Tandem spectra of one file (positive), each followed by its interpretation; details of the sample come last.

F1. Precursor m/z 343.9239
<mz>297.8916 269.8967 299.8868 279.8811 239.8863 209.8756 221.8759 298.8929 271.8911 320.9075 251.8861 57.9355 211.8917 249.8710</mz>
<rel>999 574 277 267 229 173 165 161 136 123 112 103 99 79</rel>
Likely inorganic or metal-containing ion. (p = 0.80). RT = 493 s

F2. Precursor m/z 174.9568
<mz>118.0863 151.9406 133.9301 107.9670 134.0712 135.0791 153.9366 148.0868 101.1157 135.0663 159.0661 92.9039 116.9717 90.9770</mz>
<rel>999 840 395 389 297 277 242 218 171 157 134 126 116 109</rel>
Likely inorganic or metal-containing ion. A better scan would help confirm this. (p = 0.78). RT = 495 s

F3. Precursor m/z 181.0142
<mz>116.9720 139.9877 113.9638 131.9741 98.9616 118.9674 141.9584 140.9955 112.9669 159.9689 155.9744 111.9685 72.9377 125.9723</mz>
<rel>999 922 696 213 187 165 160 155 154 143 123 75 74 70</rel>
Likely inorganic or metal-containing ion. (p = 0.80). RT = 495 s

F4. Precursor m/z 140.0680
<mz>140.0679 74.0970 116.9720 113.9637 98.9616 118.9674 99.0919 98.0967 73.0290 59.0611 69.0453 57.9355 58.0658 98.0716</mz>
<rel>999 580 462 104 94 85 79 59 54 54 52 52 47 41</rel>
By mass alone: 98.0716 C4H8N3+, 73.0290 C3H5O2+, 69.0453 C3H5N2+. Formula: undetermined. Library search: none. RT = 497 s

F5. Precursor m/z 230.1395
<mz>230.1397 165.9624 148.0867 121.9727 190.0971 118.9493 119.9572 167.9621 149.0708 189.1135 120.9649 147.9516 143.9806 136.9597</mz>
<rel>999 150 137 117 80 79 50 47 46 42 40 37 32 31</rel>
Composition C12H16N5+; not identified further. A better scan would help confirm this. RT = 494 s

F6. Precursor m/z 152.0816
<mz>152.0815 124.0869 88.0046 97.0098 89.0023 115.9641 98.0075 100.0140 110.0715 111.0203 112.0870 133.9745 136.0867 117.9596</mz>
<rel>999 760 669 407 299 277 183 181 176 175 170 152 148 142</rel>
Composition C7H10N3O+; not identified further. RT = 496 s

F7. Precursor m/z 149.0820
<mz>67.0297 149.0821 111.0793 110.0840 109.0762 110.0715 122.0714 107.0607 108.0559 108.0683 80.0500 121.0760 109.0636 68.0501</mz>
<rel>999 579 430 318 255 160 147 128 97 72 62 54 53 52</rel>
C7H9N4+; most likely C7H8N4 as [M+H]+. No structure assigned. (p = 0.78). RT = 493 s.
Candidates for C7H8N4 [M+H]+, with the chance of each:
- 22% (2,6-dimethylpyrimidin-4-yl)cyanamide, Cc1cc(NC#N)nc(C)n1
- 14% (4,6-Dimethylpyrimidin-2-yl)cyanamide, Cc1cc(C)nc(NC#N)n1
- 10% 5,7-dimethyl-[1,2,4]triazolo[1,5-a]pyrimidine, Cc1cc(C)n2ncnc2n1
- 54% other
Peak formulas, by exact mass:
- 149.0821: C7H9N4+ (precursor)
- 122.0714: C6H8N3+ (loss of HCN)
- 110.0715: C5H8N3+ (loss of C2HN)
- 109.0762: C6H9N2+ (loss of CN2)
- 108.0559: C5H6N3+ (loss of C2H3N)
- 107.0607: C6H7N2+ (loss of CH2N2)
- 80.0500: C5H6N+ (loss of C2H3N3)
- 68.0501: C4H6N+ (loss of C3H3N3)
- 67.0297: C3H3N2+ (loss of C4H6N2)

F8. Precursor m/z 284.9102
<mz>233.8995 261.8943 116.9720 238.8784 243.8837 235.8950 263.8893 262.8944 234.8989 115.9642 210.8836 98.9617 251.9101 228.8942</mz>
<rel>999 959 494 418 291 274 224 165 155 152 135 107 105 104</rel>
Likely inorganic or metal-containing ion. (p = 0.80). RT = 494 s

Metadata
Mass spectrometer: Q Exactive
Run type: blank
Project: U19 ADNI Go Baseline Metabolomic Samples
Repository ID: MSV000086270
